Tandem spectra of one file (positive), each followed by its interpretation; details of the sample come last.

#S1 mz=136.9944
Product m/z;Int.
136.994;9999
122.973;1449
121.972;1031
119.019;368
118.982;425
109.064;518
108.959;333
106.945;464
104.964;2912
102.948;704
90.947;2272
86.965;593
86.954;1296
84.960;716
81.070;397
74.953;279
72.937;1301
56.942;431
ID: Reads as inorganic or metal-containing ion. Retention time: 5.2 min.

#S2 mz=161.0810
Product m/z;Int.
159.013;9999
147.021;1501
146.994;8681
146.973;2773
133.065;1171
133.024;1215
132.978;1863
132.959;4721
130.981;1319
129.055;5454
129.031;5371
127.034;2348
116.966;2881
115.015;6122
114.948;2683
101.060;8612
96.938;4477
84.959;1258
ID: C7H13O4+; most likely C7H12O4 as [M+H]+. No structure assigned. Much of the strong signal is not assigned to this ion. Retention time: 5.2 min.

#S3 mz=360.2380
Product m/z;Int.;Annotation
360.238;9999;C18H34NO6+ (precursor)
248.101;184;
242.137;283;
216.123;7406;C10H18NO4+
204.864;210;
176.091;1294;C7H14NO4+
159.088;202;
159.064;1761;C7H11O4+
129.092;548;C7H13O2+
123.116;685;C9H15+
115.039;239;
103.075;218;
102.091;501;C5H12NO+
85.065;345;C5H9O+
84.080;495;C5H10N+
73.028;1132;C3H5O2+
59.050;191;
ID: Ion formula probably C18H34NO6+. Retention time: 5.3 min.

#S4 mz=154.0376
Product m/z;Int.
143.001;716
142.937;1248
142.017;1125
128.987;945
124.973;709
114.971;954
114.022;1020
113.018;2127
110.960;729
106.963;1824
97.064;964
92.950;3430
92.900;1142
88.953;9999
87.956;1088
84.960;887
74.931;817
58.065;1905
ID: No annotation. Retention time: 5.4 min.

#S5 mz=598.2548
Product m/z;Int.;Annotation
335.147;671;
334.232;544;
334.143;9999;C13H24N3O5S+
316.136;732;C18H22NO2S+
265.118;350;
237.091;950;
229.101;4255;
218.770;334;
201.105;4157;C9H17N2OS+
192.102;1140;C11H14NO2+
181.097;303;
153.102;4309;C8H13N2O+
136.075;1798;C8H10NO+
124.888;235;
104.053;1199;C4H10NS+
70.065;3879;C4H8N+
ID: Tentatively CSCCC(NC(=O)C1CCCN1C(=O)C(Cc1ccc(O)cc1)NC(=O)C(N)C(C)O)C(=O)NC(CO)C(=O)O or a related isomer (C26H39N5O9S, [M+H]+). Class: Polypeptides. Retention time: 5.4 min.
Ranked candidates for C26H39N5O9S [M+H]+: CSCCC(NC(=O)C1CCCN1C(=O)C(Cc1ccc(O)cc1)NC(=O)C(N)C(C)O)C(=O)NC(CO)C(=O)O: 27%; CSCCC(NC(=O)C1CCCN1C(=O)C(NC(=O)C(N)Cc1ccc(O)cc1)C(C)O)C(=O)NC(CO)C(=O)O (in silico): 4%; other: 69%

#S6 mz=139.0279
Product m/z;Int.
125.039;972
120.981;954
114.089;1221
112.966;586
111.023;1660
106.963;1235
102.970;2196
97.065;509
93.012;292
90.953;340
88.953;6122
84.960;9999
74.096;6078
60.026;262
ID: Unassigned. Retention time: 5.4 min.

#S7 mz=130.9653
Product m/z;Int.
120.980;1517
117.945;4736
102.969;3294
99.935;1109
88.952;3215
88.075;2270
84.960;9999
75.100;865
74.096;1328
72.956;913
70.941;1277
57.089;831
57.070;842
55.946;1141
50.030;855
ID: Reads as inorganic or metal-containing ion. Retention time: 5.4 min.

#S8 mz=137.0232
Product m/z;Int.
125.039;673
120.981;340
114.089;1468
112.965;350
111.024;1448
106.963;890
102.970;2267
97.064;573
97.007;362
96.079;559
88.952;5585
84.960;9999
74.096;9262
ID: Unassigned. Retention time: 5.5 min.

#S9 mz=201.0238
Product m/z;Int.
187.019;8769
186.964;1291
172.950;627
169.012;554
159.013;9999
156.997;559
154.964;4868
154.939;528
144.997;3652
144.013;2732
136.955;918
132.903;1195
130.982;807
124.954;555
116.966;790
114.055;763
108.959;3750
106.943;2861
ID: Neutral losses: C2H2O to 159.013. Retention time: 5.5 min.

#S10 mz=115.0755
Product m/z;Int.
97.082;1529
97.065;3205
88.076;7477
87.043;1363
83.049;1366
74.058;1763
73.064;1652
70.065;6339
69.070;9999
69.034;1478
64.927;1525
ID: Neutral losses: H2O to 97.065, C2H2O to 73.064, CH2O2 to 69.070, C2H6O to 69.034. Retention time: 5.5 min.

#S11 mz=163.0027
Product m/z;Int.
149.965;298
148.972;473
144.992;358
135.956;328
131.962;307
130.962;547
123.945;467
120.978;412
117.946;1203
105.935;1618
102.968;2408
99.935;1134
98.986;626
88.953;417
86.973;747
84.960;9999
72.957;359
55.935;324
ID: Reads as inorganic or metal-containing ion. Retention time: 5.5 min.

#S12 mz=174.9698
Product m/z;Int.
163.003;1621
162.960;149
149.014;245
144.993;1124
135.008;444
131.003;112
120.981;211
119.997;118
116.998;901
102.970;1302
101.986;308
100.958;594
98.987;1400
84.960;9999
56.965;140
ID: Reads as inorganic or metal-containing ion. Retention time: 5.6 min.

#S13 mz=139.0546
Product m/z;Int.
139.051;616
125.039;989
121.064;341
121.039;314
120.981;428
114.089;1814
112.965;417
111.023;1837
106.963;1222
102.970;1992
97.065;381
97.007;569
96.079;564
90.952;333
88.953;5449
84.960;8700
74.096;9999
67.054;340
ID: Neutral losses: C2H4 to 111.023. Retention time: 5.7 min.

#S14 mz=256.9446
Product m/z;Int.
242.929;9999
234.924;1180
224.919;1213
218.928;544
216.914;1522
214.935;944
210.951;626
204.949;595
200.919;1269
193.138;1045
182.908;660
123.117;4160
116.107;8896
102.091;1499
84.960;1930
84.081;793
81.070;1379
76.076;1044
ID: Reads as inorganic or metal-containing ion. A better scan would help confirm this. Retention time: 5.7 min.

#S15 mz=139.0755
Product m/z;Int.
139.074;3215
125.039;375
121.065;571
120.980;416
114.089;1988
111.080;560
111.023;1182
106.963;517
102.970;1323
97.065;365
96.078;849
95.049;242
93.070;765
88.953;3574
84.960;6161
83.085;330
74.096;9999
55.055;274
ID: Ion formula probably C8H11O2+. This ion alone may not settle the call. Much of the strong signal is not assigned to this ion. Retention time: 5.7 min.

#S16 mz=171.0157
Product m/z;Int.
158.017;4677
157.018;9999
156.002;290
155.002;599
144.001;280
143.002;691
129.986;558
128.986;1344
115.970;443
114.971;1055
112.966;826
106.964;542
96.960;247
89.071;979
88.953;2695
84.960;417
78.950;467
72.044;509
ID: Unknown. Retention time: 5.7 min.

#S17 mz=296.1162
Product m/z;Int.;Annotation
296.116;679;C11H22NO6S+ (precursor)
250.110;298;
183.015;197;
182.012;9999;C4H8NO5S+
152.038;775;C4H10NO3S+
136.006;2744;C3H6NO3S+
108.995;1130;C2H5O3S+
84.960;122;
ID: C11H22NO6S+; most likely C11H21NO6S as [M+H]+. No structure assigned. Retention time: 5.8 min.
Ranked candidates for C11H21NO6S [M+H]+: CCCCCC(=O)CC(NCCS(=O)(=O)O)C(=O)O (in silico): 19%; other: 81%

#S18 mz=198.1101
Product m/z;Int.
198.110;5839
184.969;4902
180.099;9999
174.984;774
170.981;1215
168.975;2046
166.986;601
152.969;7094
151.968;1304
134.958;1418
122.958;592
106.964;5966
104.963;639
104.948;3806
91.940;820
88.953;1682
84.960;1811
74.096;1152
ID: Neutral losses: H2O to 180.099. Retention time: 5.8 min.

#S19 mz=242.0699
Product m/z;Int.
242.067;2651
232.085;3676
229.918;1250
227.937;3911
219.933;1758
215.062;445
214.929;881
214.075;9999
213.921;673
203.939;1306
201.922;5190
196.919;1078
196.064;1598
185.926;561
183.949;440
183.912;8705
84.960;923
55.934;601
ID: Neutral losses: CO to 214.075, CH2O2 to 196.064. Retention time: 5.8 min.

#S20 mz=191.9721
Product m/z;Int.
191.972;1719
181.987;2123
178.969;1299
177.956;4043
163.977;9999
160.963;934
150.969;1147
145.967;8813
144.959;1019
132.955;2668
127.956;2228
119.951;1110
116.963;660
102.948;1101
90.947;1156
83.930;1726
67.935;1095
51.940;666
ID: Reads as inorganic or metal-containing ion. Retention time: 5.8 min.

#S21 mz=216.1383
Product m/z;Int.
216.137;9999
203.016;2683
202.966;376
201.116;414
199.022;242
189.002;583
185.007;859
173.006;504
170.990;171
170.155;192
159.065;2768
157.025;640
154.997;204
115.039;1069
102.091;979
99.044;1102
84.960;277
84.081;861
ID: Not annotated. Retention time: 6.0 min.

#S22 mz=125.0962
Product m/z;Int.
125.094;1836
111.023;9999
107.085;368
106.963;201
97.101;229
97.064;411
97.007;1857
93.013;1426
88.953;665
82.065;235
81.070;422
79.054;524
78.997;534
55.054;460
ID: Ion formula C8H13O+; adduct and structure open. A better scan would help confirm this. Much of the strong signal is not assigned to this ion. Retention time: 6.0 min.

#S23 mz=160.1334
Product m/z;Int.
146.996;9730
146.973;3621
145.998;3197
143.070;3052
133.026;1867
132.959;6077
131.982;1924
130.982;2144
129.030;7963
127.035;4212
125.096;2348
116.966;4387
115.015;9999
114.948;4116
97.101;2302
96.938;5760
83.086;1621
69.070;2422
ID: C8H18NO2+; most likely C8H14O2 as [M+NH4]+. No structure assigned. Much of the strong signal is not assigned to this ion. Retention time: 6.0 min.

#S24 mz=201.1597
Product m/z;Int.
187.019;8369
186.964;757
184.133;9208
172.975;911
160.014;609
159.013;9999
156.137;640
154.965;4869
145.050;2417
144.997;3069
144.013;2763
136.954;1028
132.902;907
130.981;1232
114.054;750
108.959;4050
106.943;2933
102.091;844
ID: Ion formula probably C10H21N2O2+. Retention time: 6.0 min.

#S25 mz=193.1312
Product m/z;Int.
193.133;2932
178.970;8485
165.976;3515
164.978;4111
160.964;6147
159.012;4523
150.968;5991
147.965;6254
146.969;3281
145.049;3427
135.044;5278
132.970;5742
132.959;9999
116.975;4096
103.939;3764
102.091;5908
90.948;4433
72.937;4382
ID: Reads as inorganic or metal-containing ion. Retention time: 6.1 min.

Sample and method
Source: Mus musculus
Mass spectrometer: Q Exactive HF
Material: pancreatic islets
Project: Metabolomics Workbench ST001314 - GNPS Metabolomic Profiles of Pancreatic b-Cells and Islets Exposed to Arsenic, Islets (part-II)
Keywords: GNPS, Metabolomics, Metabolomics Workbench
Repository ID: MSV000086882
